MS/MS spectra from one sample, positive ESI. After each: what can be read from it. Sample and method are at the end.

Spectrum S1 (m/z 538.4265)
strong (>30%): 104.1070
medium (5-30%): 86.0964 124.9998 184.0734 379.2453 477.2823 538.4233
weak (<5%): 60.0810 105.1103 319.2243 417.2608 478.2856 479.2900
By mass alone: 104.1070 C5H14NO+, 86.0964 C5H12N+. Retention 481 s.

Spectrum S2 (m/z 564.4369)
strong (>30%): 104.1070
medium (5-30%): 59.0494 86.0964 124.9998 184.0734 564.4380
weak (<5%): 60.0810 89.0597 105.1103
C30H63NO6P+; most likely C30H62NO6P as [M+H]+. No structure assigned. Likely class: Glycerophospholipids. Retention 487 s.

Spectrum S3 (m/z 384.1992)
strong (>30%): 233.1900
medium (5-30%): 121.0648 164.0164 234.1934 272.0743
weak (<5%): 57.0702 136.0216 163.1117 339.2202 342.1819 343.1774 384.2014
Assigned ions: 233.1900 C16H25O+, 121.0648 C8H9O+. Best ion formula, uncertain: C23H30NO2S+. Likely class: Benzothiazoles. Retention 489 s.

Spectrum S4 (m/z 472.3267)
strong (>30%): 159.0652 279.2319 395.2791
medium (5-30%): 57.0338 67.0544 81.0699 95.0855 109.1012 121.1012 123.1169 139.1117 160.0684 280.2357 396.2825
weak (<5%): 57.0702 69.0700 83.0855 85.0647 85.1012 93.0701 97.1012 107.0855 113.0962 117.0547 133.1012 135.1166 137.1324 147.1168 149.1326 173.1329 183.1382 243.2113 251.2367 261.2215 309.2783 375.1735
Best ion formula, uncertain: C25H46NO7+. Another ion of the same compound would help confirm this. Retention 489 s.

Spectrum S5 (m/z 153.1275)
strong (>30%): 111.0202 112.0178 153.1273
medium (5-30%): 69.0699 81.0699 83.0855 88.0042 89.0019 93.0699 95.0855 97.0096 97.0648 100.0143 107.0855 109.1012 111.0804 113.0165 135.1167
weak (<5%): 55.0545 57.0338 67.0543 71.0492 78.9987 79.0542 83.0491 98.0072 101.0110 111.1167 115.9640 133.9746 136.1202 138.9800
Neutral losses: H2O to 135.1167, C3H6 to 111.0804, C2H6O to 107.0855. Best ion formula, uncertain: C10H17O+. Some main peaks are unassigned, so the spectrum may be mixed. Retention 490 s.

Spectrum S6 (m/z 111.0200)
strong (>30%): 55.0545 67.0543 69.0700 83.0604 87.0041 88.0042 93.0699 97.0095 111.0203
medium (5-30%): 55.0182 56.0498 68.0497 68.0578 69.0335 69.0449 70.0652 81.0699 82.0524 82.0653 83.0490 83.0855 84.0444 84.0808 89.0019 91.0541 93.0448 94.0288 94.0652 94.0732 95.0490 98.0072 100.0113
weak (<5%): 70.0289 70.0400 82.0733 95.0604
By mass alone: 55.0182 C3H3O+. Retention 490 s.

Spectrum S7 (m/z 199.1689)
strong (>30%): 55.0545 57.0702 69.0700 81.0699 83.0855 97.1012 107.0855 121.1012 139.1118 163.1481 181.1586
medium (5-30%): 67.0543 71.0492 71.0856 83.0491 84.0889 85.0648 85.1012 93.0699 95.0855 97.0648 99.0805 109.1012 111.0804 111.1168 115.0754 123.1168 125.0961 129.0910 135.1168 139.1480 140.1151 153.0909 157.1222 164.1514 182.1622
Neutral losses: H2O to 181.1586, 2 H2O to 163.1481, C3H6 to 157.1222. Peaks explained: 163.1481 C12H19+, 83.0855 C6H11+. Tentatively 5-Dodecanolide, CCCCCCCC1CCCC(=O)O1 (C12H22O2, [M+H]+). Likely class: Lactones. Retention 492 s.
Ranked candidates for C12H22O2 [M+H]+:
  5-Dodecanolide, CCCCCCCC1CCCC(=O)O1 0.68
  gamma-Dodecalactone, CCCCCCCCC1CCC(=O)O1 0.05
  7-Hexyloxepan-2-one, CCCCCCC1CCCCC(=O)O1 0.05
  not listed 0.22

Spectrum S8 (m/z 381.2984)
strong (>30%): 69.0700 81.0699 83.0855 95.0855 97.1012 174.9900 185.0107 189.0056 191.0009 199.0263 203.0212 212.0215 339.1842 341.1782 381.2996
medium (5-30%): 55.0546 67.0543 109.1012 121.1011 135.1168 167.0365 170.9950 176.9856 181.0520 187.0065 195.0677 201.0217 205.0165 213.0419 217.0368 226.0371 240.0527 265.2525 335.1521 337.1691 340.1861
Best ion formula, uncertain: C23H41O4+. This scan alone may not settle the call. Some main peaks are unassigned, so the spectrum may be mixed. Retention 493 s.

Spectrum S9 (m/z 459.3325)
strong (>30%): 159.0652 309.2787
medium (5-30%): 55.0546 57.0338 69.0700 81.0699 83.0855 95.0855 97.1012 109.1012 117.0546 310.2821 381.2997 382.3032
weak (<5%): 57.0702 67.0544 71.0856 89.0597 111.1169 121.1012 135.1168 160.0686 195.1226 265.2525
Best ion formula, uncertain: C25H47O7+. Retention 493 s.

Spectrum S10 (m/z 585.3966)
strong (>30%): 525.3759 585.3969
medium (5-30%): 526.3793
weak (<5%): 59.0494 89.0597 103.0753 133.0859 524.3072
Neutral losses: C2H4O2 to 525.3759. Best ion formula, uncertain: C30H58NaO9+. The call may need more than this one scan. Retention 496 s.
Ranked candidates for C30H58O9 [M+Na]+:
  CCCCCCCCCCCCCCCCCC(=O)OCCOCCOCCOCCOCCOCC(=O)O 0.41
  not listed 0.59

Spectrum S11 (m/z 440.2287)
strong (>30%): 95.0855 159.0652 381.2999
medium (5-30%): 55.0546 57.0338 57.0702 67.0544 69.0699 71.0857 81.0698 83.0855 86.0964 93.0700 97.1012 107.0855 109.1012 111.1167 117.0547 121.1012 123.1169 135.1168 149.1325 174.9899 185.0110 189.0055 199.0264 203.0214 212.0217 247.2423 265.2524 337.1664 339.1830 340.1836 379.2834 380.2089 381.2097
Neutral losses: C2H4O2 to 380.2089. By mass alone: 97.1012 C7H13+, 95.0855 C7H11+, 83.0855 C6H11+, 81.0698 C6H9+, 69.0699 C5H9+. Retention 497 s.

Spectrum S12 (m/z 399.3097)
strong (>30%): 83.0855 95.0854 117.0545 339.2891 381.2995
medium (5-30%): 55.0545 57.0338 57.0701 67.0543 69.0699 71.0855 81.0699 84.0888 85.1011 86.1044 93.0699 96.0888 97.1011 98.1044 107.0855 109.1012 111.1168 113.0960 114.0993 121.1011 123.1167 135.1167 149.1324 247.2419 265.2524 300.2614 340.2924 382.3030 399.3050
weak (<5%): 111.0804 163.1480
Neutral losses: H2O to 381.2995, C2H4O2 to 339.2891. Fragment formulas: 381.2995 C23H41O4+, 117.0545 C5H9O3+. Best ion formula, uncertain: C23H43O5+. Retention 502 s.

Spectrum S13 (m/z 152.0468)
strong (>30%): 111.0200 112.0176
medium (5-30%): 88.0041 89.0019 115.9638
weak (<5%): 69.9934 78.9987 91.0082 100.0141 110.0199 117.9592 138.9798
Tentative formulas, best first: C9H7NNa+ (score 0.08, explains 35%). Retention 507 s.

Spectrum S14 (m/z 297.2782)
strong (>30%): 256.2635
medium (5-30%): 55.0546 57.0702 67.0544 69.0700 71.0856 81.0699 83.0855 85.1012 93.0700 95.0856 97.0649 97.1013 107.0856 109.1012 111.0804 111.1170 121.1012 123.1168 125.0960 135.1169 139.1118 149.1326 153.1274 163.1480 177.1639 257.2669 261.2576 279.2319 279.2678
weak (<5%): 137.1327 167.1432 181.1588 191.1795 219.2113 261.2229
Neutral losses: 2 H2O to 261.2576. Fragments: 71.0856 C5H11+, 57.0702 C4H9+. C19H37O2+; most likely C19H36O2 as [M+H]+. No structure assigned. Retention 508 s.

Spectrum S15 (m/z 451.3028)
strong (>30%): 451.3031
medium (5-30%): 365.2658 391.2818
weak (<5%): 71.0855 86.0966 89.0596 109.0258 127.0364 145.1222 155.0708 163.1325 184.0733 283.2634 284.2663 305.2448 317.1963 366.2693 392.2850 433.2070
Neutral losses: C2H4O2 to 391.2818. Best ion formula, uncertain: C24H44NaO6+. Retention 509 s.

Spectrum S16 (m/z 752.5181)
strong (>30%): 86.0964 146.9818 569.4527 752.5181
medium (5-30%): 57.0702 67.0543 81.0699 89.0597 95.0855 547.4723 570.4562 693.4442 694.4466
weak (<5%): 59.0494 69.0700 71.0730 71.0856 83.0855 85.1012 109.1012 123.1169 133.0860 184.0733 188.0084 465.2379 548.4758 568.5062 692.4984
Neutral losses: C3H9N to 693.4442. Fragment formulas: 693.4442 C37H67NaO8P+, 547.4723 C35H63O4+, 146.9818 C2H5NaO4P+, 86.0964 C5H12N+. C40H76NNaO8P+; most likely C40H76NO8P as [M+Na]+. No structure assigned. Likely class: Glycerophospholipids. Retention 510 s.

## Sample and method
Organism or sample type: Baboon
Instrument: Q Exactive
Study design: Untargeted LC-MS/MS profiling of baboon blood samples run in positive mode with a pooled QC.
Preparation in this study: Polar C18 column, positive polarity, Q Exactive Plus, data-dependent MS2.
Material: blood
Method: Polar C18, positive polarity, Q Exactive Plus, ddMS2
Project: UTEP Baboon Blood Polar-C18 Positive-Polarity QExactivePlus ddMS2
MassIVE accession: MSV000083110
